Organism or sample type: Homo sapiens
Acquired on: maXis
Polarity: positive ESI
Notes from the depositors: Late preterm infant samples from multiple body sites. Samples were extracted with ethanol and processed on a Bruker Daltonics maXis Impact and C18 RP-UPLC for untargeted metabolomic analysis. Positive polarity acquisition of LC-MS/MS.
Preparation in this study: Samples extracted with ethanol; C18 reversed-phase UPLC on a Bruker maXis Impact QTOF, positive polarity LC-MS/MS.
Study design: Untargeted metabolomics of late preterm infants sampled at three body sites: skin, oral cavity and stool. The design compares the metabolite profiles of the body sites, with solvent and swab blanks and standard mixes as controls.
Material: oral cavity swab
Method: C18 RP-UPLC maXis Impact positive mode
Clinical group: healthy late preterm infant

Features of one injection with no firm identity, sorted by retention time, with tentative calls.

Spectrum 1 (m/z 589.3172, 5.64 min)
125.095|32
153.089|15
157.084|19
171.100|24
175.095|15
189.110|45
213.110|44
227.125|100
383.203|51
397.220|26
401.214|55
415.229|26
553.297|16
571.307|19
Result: Ion formula C29H49O12+; adduct and structure open.

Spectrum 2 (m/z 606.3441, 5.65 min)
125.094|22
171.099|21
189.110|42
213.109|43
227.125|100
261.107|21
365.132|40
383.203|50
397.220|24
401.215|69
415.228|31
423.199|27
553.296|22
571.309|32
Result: Ion formula probably C29H52NO12+. A better scan would help confirm this. Much of the strong signal is not assigned to this ion.

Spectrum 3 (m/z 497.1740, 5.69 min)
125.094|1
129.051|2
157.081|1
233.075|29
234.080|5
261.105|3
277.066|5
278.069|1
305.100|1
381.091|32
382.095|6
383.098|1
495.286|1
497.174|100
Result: Likely formula C25H30O9 ([M+Na]+, ion C25H30NaO9+).

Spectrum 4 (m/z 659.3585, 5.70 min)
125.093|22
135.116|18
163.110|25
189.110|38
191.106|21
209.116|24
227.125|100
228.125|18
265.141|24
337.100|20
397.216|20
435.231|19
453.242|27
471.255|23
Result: Ion formula probably C33H55O13+. A better scan would help confirm this. Much of the strong signal is not assigned to this ion.

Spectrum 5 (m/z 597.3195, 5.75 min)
125.093|2 "C6H14NaO+"
183.098|1 "C8H16NaO3+"
189.110|3 "C9H17O4+"
211.092|3 "C9H16NaO4+"
227.125|4 "C10H20NaO4+"
228.128|1
387.232|3 "C18H36NaO7+"
409.216|21 "C20H34NaO7+"
410.218|6
437.209|9
438.214|2
594.326|2
595.340|19
597.319|100 "C29H50NaO11+ (precursor)"
Result: Ion formula probably C29H50NaO11+.

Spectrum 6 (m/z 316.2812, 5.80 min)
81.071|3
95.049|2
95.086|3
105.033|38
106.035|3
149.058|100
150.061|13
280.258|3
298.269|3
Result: Ion formula probably C18H38NO3+. Much of the strong signal is not assigned to this ion.

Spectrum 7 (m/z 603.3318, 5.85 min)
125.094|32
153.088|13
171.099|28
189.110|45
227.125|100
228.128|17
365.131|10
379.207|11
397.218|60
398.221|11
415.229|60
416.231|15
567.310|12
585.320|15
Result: Ion formula probably C30H51O12+. Another ion of the same compound would help confirm this. Much of the strong signal is not assigned to this ion.

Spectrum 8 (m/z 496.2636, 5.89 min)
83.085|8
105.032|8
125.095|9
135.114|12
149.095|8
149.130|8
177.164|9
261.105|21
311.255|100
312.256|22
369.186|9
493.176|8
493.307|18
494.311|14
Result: Ion formula probably C22H43NO9P+.

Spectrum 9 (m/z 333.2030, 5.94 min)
81.071|3
105.032|27
106.037|3
149.058|100 "C7H10NaO2+"
150.060|12
197.007|3
215.019|4
229.070|3
331.182|7
333.199|6
Result: Ion formula probably C18H30NaO4+. Another ion of the same compound would help confirm this. Estimated probability 0.87.

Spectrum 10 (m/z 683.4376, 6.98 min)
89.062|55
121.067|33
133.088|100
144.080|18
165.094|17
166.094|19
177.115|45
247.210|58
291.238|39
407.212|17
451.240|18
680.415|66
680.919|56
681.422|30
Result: Ion formula probably C35H64NaO11+. A better scan would help confirm this.

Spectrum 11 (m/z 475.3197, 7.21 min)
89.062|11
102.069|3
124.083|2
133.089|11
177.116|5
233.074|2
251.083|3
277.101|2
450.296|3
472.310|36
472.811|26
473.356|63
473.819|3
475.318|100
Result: Ion formula probably C27H43N2O5+. The call may need more than this one scan. Much of the strong signal is not assigned to this ion.

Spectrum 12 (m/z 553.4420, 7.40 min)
71.088|8
85.104|14
87.048|6
89.062|73
99.119|5 "C7H15+"
113.135|7
117.094|5
127.150|7 "C9H19+"
133.088|100
134.092|7
177.115|43
183.212|7 "C13H27+"
221.142|6
371.234|8
Result: Ion formula probably C28H61N2O8+. Another ion of the same compound would help confirm this. Estimated probability 0.83.

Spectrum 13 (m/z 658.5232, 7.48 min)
85.104|12
89.062|51
117.094|8
133.088|100
177.115|54
183.214|17
221.143|14
227.240|8 "C15H31O+"
271.267|10 "C17H35O2+"
315.296|8
459.289|12
641.496|23 "C37H69O8+ (loss of NH3)"
642.500|8
658.524|26 "C37H72NO8+ (precursor)"
Result: Ion formula probably C37H72NO8+. The call may need more than this one scan. Estimated probability 0.57.

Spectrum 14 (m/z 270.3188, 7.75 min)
85.102|17 "C6H13+"
86.103|4
268.166|4
270.318|100 "C18H40N+ (precursor)"
Result: Ion formula probably C18H40N+. Estimated probability 0.51.

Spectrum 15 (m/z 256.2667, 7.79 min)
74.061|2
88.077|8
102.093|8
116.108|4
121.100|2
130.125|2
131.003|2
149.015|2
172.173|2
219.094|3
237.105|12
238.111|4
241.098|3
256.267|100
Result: Ion formula C16H34NO+; adduct and structure open. A better scan would help confirm this.

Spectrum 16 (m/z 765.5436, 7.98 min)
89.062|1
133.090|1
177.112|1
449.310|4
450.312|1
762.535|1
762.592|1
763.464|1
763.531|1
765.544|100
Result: Ion formula probably C42H79NaO8P+. Another ion of the same compound would help confirm this.

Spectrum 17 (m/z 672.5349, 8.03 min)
85.102|15 "C6H13+"
89.061|56
113.133|13 "C8H17+"
117.094|9
133.087|100
177.115|47
184.075|9 "C12H10NO+"
197.227|16 "C14H29+"
221.138|12
285.280|17 "C18H37O2+"
459.291|10 "C24H43O8+"
655.501|20
669.437|12
672.537|27 "C38H74NO8+ (precursor)"
Result: Ion formula probably C38H74NO8+. A better scan would help confirm this. Estimated probability 0.72.

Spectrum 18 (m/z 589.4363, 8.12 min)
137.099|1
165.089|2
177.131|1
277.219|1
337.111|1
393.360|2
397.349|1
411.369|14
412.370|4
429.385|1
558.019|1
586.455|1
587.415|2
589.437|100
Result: Ion formula probably C32H61O9+. Another ion of the same compound would help confirm this.

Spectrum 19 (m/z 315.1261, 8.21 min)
105.035|34 "C7H5O+"
106.038|4
149.061|100 "C9H9O2+"
150.065|11
Result: [M+H]+ of C18H18O5; probably Diethylene glycol dibenzoate, O=C(OCCOCCOC(=O)c1ccccc1)c1ccccc1 or a near isomer. Estimated probability 0.89.
Possible structures for C18H18O5 [M+H]+ (probability): Diethylene glycol dibenzoate, O=C(OCCOCCOC(=O)c1ccccc1)c1ccccc1 (0.45); other (0.55)

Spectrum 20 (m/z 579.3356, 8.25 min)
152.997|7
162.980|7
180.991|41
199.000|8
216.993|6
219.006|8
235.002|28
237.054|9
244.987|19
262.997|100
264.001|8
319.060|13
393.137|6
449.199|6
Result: Ion formula probably C28H52O10P+. A better scan would help confirm this.

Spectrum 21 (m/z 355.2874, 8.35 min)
67.057|9
71.088|8
81.071|13 "C6H9+"
85.103|23
95.087|31 "C7H11+"
109.102|24 "C8H13+"
127.112|35 "C8H15O+"
128.116|5
137.133|15 "C10H17+"
155.144|29 "C10H19O+"
355.287|100 "C21H39O4+ (precursor)"
Result: Likely formula C21H40O5 ([M+H-H2O]+, ion C21H39O4+). Likely class: Glycerolipids. Estimated probability 0.74.

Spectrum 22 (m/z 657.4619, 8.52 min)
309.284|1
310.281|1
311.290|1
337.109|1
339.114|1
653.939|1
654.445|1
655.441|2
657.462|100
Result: Ion formula probably C34H66NaO10+. A better scan would help confirm this.

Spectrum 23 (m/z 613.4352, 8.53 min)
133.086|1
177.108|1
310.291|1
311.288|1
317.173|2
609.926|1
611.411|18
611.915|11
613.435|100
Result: Ion formula probably C32H62NaO9+. Another ion of the same compound would help confirm this.

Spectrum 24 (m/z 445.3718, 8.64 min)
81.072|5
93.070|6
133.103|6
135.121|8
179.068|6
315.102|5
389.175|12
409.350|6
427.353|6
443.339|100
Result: Ion formula probably C29H49O3+. A better scan would help confirm this. Much of the strong signal is not assigned to this ion.

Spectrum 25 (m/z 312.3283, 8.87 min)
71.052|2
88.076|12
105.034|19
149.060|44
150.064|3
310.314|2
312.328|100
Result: Ion formula C20H42NO+; adduct and structure open. A better scan would help confirm this.

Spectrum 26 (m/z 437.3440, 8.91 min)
107.088|4
109.102|3 "C8H13+"
121.103|3 "C9H13+"
135.081|3 "C9H11O+"
135.118|4 "C10H15+"
147.119|3
149.095|4 "C10H13O+"
149.134|3 "C11H17+"
161.139|3
233.191|3 "C16H25O+"
235.171|5 "C15H23O2+"
287.243|5
419.327|3 "C30H43O+ (loss of H2O)"
437.345|100 "C30H45O2+ (precursor)"
Result: Ion formula probably C30H45O2+. A better scan would help confirm this. Estimated probability 0.89.
Possible structures for C30H44O2 [M+H]+ (probability): CC1CCC2(C)CCC3(C)C(=CC(=O)C4C5(C)C=CC(=O)C(C)(C)C5CCC43C)C2C1C (in silico) (0.05); CC1(C)CCC2(C)CCC3(C)C(C(=O)C=C4C5(C)C=CC(=O)C(C)(C)C5CCC43C)C2C1 (0.04); CC1(C)CCC2(C)CCC3(C)C(=CC(=O)C4C5(C)C=CC(=O)C(C)(C)C5CCC43C)C2C1 (in silico) (0.03); other (0.88)

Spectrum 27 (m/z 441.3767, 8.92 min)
95.086|3 "C7H11+"
109.102|3 "C8H13+"
123.116|4 "C9H15+"
133.102|3 "C10H13+"
135.118|6 "C10H15+"
149.097|5 "C10H13O+"
149.134|3 "C11H17+"
189.164|3 "C14H21+"
233.192|4 "C16H25O+"
235.170|6 "C15H23O2+"
287.238|9 "C20H31O+"
423.366|4 "C30H47O+ (loss of H2O)"
438.347|5
441.376|100 "C30H49O2+ (precursor)"
Result: Ion formula probably C30H49O2+. A better scan would help confirm this. Estimated probability 0.63.
Possible structures for C30H48O2 [M+H]+ (probability): 11-oxo-alpha-amyrin, CC1CCC2(C)CCC3(C)C(=CC(=O)C4C5(C)CCC(O)C(C)(C)C5CCC43C)C2C1C (0.08); 11-oxo-beta-amyrin, CC1(C)CCC2(C)CCC3(C)C(=CC(=O)C4C5(C)CCC(O)C(C)(C)C5CCC43C)C2C1 (0.06); other (0.86)

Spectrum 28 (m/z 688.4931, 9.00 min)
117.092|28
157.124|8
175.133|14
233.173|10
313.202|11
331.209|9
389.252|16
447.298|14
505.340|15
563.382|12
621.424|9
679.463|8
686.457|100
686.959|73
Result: Ion formula probably C37H70NO10+. Another ion of the same compound would help confirm this. Much of the strong signal is not assigned to this ion.

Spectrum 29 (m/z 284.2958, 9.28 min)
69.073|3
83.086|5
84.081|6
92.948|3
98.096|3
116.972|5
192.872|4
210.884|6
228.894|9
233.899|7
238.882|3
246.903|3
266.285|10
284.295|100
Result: Likely formula C18H37NO ([M+H]+, ion C18H38NO+).
